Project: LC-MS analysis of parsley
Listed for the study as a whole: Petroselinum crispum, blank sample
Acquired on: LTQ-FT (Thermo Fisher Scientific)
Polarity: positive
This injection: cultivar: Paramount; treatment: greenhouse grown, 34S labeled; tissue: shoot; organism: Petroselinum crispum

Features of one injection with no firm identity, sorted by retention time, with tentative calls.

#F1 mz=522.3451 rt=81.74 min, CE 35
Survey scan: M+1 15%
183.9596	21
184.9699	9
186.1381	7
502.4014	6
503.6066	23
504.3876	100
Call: Tentative composition C26H51NO7P+. What was isolated is the M+2 isotope of that ion.

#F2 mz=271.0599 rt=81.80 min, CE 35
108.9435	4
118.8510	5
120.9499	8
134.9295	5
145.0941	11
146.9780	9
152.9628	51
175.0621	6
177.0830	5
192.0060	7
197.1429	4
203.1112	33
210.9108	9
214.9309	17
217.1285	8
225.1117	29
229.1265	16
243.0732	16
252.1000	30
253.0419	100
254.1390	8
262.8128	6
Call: Tentative composition C15H11O5+. May be an in-source fragment. Much of the strong signal is not assigned to this ion.

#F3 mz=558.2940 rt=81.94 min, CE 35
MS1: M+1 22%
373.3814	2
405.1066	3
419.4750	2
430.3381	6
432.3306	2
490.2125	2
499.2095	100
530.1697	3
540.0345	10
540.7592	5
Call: Tentative composition C26H50KNO7P+. This ion alone may not settle the call.

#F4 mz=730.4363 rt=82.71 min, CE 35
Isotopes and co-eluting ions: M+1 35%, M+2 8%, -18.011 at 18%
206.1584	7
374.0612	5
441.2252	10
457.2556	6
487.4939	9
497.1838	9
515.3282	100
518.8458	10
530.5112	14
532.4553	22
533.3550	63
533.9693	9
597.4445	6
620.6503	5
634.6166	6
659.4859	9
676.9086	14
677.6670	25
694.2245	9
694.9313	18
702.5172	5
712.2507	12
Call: Tentative composition C37H64NO13+. (p = 0.57)

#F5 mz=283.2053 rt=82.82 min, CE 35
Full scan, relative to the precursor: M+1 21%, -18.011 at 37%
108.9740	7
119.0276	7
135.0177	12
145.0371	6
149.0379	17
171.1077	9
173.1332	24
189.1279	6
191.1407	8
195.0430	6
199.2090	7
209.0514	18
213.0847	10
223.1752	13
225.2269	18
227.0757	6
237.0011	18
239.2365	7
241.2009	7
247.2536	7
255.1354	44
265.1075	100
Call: Unassigned.

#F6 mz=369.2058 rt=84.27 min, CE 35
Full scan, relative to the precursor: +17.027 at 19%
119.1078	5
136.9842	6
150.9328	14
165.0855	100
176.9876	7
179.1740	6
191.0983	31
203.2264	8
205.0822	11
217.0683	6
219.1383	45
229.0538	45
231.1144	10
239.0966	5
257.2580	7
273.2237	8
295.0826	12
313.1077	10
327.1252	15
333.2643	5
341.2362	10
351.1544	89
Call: Tentative composition C23H29O4+. Much of the strong signal is not assigned to this ion.

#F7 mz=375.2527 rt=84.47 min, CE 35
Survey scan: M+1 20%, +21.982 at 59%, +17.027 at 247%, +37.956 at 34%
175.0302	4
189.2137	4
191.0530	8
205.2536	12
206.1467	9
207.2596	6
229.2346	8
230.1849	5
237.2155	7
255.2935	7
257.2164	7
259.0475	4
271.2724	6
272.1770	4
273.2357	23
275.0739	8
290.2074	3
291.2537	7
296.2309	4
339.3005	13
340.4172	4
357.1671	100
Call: Tentative composition C23H35O4+. This ion alone may not settle the call. Much of the strong signal is not assigned to this ion.

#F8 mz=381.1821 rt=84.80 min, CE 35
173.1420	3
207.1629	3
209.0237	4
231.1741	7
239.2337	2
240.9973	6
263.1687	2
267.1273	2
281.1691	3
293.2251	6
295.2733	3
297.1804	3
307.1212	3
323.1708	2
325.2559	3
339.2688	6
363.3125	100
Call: Tentative composition C22H30KO3+. This ion alone may not settle the call. Much of the strong signal is not assigned to this ion. The spectrum may be mixed.

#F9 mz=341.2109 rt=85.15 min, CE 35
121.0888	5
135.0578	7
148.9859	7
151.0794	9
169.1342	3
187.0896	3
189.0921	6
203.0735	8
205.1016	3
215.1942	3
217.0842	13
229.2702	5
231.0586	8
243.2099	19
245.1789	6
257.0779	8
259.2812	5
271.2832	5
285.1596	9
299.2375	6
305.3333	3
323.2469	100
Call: Tentative composition C22H29O3+. Much of the strong signal is not assigned to this ion. The spectrum may be mixed.

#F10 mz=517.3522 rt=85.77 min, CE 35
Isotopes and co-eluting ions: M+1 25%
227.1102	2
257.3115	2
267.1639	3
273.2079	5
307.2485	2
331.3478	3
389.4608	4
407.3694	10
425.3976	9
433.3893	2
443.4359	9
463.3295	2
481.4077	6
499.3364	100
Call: Tentative composition C31H49O6+.

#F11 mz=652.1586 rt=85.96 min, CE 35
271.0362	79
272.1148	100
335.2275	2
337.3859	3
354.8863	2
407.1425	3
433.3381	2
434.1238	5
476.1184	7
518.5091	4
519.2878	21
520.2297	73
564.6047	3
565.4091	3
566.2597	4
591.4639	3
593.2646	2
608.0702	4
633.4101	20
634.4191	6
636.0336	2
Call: Tentative composition C29H31O17+. What was isolated is the M+1 isotope of that ion. The spectrum may be mixed.

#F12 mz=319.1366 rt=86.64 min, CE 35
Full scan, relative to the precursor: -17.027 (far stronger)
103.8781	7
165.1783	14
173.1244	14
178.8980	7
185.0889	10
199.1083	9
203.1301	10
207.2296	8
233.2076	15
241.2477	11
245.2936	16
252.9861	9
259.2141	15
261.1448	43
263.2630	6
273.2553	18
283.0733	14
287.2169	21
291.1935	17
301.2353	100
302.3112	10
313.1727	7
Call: Tentative composition C17H20NO5+. What was isolated is the M+1 isotope of that ion.

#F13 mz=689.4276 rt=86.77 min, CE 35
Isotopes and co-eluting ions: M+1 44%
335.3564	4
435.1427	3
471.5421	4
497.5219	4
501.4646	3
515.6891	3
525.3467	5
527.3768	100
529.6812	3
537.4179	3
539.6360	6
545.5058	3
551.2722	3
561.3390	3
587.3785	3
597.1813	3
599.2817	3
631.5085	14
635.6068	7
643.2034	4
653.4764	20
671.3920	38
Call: Formula candidates: C38H62N2O7P+ 0.09. Neutral losses: C6H10O5 to 527.3768.

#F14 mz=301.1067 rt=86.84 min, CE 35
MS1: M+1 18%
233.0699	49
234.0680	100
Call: Tentative composition C17H17O5+. This ion alone may not settle the call. (p = 0.60).
Fragment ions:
  m/z 234.0680 C16H10O2+•

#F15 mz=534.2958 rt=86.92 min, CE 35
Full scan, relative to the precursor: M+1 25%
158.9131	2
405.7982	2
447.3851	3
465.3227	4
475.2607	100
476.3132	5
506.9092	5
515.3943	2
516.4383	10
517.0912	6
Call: Tentative composition C24H50KNO7P+. This ion alone may not settle the call. (p = 0.70).
Fragment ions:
  m/z 475.2607 C22H45KO6P+ loss of C2H5NO
  m/z 476.3132 C24H47NO6P+ loss of H3KO

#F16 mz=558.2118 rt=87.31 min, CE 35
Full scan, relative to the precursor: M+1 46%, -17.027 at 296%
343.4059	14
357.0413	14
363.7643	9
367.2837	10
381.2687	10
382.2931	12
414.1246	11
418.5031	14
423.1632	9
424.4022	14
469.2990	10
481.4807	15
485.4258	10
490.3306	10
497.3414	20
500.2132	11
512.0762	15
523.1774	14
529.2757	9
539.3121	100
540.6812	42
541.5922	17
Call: Tentative composition C32H32NO8+. This ion alone may not settle the call. Much of the strong signal is not assigned to this ion.

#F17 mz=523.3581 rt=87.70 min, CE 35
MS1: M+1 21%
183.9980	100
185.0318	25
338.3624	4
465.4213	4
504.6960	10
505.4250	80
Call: Tentative composition C26H53NO7P+. What was isolated is the M+1 isotope of that ion.

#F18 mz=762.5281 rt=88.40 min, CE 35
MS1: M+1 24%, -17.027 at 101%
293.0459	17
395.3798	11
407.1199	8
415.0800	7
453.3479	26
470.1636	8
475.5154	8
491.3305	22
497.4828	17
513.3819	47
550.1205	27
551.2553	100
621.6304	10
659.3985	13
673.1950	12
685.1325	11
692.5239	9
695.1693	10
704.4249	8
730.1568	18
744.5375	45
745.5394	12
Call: Tentative composition C40H77NO10P+. Much of the strong signal is not assigned to this ion.

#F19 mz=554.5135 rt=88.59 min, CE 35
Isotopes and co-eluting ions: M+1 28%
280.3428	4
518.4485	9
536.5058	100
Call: A weak lead: Cer 34:1;O3, C34H67NO4, [M+H]+. (p = 0.69).
Fragment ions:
  m/z 536.5058 C34H66NO3+ loss of H2O

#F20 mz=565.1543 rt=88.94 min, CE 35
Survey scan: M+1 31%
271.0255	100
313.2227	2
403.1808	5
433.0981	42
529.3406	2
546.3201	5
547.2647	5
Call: Formula candidates: C20H30N4O13P+ 0.11.

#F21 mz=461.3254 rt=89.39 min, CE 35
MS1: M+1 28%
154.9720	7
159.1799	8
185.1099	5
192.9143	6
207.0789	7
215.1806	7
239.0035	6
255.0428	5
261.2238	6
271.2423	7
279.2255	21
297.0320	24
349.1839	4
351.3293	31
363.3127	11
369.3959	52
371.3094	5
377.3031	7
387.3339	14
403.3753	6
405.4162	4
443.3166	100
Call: Tentative composition C28H45O5+. Much of the strong signal is not assigned to this ion.

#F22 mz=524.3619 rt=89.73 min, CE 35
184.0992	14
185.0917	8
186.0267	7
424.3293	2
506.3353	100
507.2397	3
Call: Tentative composition C26H53NO7P+. What was isolated is the M+2 isotope of that ion. (p = 0.68)
